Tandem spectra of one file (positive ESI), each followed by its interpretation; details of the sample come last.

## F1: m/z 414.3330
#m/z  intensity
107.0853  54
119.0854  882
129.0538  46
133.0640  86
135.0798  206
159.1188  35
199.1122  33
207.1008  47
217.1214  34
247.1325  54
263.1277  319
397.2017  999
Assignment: By mass alone: 119.0854 C9H11+, 107.0853 C8H11+. No confident formula. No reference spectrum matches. RT = 0.9 min

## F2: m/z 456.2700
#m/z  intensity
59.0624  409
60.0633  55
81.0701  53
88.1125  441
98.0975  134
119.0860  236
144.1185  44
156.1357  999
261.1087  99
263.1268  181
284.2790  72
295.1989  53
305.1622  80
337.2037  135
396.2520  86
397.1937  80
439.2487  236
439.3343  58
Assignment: By mass alone: 119.0860 C9H11+, 88.1125 C5H14N+, 81.0701 C6H9+. No confident formula. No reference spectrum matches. RT = 1.1 min

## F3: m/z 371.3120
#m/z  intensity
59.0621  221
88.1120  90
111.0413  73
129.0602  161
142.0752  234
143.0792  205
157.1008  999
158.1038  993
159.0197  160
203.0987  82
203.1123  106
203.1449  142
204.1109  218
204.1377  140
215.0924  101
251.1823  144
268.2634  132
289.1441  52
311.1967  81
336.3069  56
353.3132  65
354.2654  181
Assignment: By mass alone: 157.1008 C12H13+, 88.1120 C5H14N+. No confident formula. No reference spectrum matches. RT = 1.5 min

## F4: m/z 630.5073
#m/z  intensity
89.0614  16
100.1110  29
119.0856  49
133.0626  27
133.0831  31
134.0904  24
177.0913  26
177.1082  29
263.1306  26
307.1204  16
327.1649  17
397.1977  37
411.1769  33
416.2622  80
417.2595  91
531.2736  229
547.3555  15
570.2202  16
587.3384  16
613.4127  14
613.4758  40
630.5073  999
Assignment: Tentative composition C32H70NO10+. The selected precursor is its M+2 isotope peak. RT = 2.4 min

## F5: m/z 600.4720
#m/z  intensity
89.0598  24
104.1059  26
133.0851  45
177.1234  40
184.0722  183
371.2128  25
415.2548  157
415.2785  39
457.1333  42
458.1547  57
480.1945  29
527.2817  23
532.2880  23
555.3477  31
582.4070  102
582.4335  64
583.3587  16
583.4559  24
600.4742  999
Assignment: By mass alone: 104.1059 C5H14NO+, 89.0598 C4H9O2+. No confident formula. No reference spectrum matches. RT = 2.5 min

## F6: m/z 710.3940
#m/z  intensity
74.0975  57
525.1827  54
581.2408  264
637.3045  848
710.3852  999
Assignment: Tentative formulas, best first: C33H60NO15+ 0.23. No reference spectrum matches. RT = 2.7 min

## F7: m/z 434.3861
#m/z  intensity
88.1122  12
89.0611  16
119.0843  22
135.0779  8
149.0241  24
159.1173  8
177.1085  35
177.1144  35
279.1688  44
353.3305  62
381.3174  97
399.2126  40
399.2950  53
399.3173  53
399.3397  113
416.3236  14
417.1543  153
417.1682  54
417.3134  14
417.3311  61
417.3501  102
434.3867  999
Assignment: By mass alone: 159.1173 C12H15+, 119.0843 C9H11+, 88.1122 C5H14N+. No confident formula. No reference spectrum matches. RT = 3.8 min

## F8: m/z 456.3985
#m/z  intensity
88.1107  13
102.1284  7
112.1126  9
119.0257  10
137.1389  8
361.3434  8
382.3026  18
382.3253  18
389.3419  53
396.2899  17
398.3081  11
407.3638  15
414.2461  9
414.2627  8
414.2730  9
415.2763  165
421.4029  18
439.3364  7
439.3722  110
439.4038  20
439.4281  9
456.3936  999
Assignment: Mass differences fit NH3 to 439.3722. By mass alone: 112.1126 C7H14N+. No confident formula. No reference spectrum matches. RT = 4.5 min

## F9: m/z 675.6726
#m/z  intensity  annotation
184.0730  248
185.0765  99
186.0745  47
285.1697  55
303.3152  44
321.3123  120
338.3417  999  C22H44NO+
397.2928  59
577.5174  46
577.5392  30
Assignment: Tentative composition C44H87N2O2+. This scan alone may not settle the call. (p = 0.78). RT = 4.6 min

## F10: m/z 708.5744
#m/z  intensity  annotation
88.1123  933  C5H14N+
262.2527  117  C18H32N+
429.2397  71
523.4847  42
528.5034  69
691.5162  43
706.1449  60
708.5712  999  precursor
Assignment: Tentative composition C42H78NO7+. This ion alone may not settle the call. (p = 0.53). RT = 5.2 min

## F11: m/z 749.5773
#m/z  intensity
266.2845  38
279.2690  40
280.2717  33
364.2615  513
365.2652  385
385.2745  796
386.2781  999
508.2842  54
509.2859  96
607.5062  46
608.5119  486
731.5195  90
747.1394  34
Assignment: Tentative formulas, best first: C40H82N2O8P+ 0.12. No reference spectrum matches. RT = 6.6 min

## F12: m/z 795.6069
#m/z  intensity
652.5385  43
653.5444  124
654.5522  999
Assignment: Tentative composition C46H85NO7P+. Likely class: Glycerophospholipids. The selected precursor is its M+1 isotope peak. (p = 0.80). RT = 7.0 min

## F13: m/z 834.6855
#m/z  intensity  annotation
184.0727  117  C9H12O4+•
262.2526  72  C18H32N+
264.2674  100  C18H34N+
636.6064  169  C44H78NO+ (loss of C6H14O7)
649.6146  52
654.6142  480
672.6264  62  C44H82NO3+ (loss of C6H10O5)
775.5755  37
775.6075  42  C47H83O8+ (loss of C3H9N)
776.6124  180  C47H84O8+•
816.6653  999  C50H90NO7+ (loss of H2O)
Assignment: Tentatively the lipid HexCer 44:4;O2 (C50H91NO8, [M+H]+). (p = 0.51). RT = 7.7 min

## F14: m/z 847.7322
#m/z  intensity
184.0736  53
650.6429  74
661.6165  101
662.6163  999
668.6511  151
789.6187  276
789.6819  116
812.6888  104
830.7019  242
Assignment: Tentative composition C48H99N2O9+. This ion alone may not settle the call. RT = 8.1 min

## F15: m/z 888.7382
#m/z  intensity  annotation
184.0724  100  C5H15NO4P+
703.6584  203  C46H87O4+ (loss of C5H16NO4P)
830.6628  999  C47H93NO8P+ (loss of C4H10)
Assignment: Tentatively the lipid PC 43:0 (C51H102NO8P, [M+H]+). (p = 0.53). RT = 8.4 min

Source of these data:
Source: Mus musculus
Study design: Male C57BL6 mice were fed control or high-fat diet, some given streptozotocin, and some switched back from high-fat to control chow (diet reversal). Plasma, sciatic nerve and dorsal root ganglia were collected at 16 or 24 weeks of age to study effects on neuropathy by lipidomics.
Material: sciatic nerve
Time: 24 weeks of age
Treatment: high-fat diet plus streptozotocin, diet reversed to control
Strain: C57BL/6
Dataset: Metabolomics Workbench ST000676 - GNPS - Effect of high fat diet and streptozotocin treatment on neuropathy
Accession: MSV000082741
